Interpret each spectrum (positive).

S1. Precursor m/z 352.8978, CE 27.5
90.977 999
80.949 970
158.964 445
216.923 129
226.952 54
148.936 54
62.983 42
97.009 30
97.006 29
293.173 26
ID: Likely inorganic or metal-containing ion. Confidence 0.80. RT = 22.3 min

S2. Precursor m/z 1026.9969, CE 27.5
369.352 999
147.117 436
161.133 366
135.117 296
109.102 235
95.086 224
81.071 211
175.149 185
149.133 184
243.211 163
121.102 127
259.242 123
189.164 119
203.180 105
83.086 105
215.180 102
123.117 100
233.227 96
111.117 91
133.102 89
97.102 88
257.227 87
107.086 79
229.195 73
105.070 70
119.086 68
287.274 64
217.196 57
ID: Low-mass fragments fit 161.133 C12H17+, 149.133 C11H17+, 147.117 C11H15+, 135.117 C10H15+, 133.102 C10H13+, 123.117 C9H15+, 121.102 C9H13+, 119.086 C9H11+, 111.117 C8H15+, 109.102 C8H13+, 107.086 C8H11+, 105.070 C8H9+, 97.102 C7H13+, 95.086 C7H11+, 83.086 C6H11+, 81.071 C6H9+. RT = 22.3 min

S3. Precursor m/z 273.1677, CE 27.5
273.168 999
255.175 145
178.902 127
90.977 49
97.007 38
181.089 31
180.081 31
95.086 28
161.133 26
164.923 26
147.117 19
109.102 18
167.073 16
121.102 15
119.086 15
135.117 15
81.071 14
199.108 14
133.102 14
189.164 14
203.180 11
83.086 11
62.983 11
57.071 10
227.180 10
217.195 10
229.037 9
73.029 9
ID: Ion formula C12H26NaO5+; adduct and structure open. This ion alone may not settle the call. The spectrum may be mixed. RT = 22.3 min

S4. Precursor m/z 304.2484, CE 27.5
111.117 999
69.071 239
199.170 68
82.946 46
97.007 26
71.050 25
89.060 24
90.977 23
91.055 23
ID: Likely 2,2,4-Trimethyl-1,3-pentadienol diisobutyrate, CC(C)C(=O)OCC(C)(C)C(OC(=O)C(C)C)C(C)C (C16H30O4, [M+NH4]+). Class: Carboxylic acids and derivatives. Confidence 0.88. RT = 22.3 min.
Possible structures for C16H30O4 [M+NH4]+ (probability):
  2,2,4-Trimethyl-1,3-pentadienol diisobutyrate, CC(C)C(=O)OCC(C)(C)C(OC(=O)C(C)C)C(C)C: 88%
  (3-butanoyloxy-2,2,4-trimethylpentyl) butanoate, CCCC(=O)OCC(C)(C)C(OC(=O)CCC)C(C)C: 4%
  none of these: 8%
Peaks:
  69.071 C5H9+
  111.117 C8H15+
  199.170 C12H23O2+

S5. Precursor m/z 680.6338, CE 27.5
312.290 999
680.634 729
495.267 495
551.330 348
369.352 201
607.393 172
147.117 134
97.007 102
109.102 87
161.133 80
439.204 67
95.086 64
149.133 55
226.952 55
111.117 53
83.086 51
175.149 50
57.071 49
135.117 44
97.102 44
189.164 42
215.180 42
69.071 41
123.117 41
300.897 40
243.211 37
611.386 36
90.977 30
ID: Low-mass fragments fit 161.133 C12H17+, 149.133 C11H17+, 147.117 C11H15+, 111.117 C8H15+, 109.102 C8H13+, 95.086 C7H11+, 83.086 C6H11+. RT = 22.3 min

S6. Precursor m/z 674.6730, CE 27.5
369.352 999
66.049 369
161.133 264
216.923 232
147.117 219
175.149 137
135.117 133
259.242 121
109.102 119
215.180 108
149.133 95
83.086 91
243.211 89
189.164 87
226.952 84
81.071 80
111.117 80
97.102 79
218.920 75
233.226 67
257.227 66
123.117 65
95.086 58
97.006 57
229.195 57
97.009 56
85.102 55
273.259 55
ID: Low-mass fragments fit 161.133 C12H17+, 149.133 C11H17+, 147.117 C11H15+, 135.117 C10H15+, 123.117 C9H15+, 111.117 C8H15+, 109.102 C8H13+, 97.102 C7H13+, 95.086 C7H11+, 85.102 C6H13+, 83.086 C6H11+, 81.071 C6H9+. RT = 22.3 min

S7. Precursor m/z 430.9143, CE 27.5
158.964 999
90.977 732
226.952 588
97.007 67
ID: Reads as salt cluster ion (C6H6O12Na7+). Confidence 0.84. RT = 22.3 min

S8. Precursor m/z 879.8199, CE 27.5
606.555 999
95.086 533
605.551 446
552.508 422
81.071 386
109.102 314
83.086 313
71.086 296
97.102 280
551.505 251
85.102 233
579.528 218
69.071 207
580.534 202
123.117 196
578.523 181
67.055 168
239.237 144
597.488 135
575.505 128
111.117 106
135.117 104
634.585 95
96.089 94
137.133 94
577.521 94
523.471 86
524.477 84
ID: Ion formula C55H108NO6+; adduct and structure open. Class: Glycerolipids. The selected precursor is its M+1 isotope peak. Confidence 0.98. RT = 22.3 min

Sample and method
Sample origin: Homo sapiens
Acquired on: Thermo Q Exactive Orbitrap
Study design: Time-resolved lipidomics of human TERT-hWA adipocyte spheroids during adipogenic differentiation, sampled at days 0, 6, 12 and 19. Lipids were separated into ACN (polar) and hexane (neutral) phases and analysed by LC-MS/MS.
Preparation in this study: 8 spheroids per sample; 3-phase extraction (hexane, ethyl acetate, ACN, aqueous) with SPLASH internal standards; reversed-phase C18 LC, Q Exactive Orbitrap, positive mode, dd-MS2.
Time: day 12
Strain: TERT-hWA
Extract: hexane phase
Method: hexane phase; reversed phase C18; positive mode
Treatment: adipogenic differentiation cocktail
Material: Adipocyte spheroids
Study: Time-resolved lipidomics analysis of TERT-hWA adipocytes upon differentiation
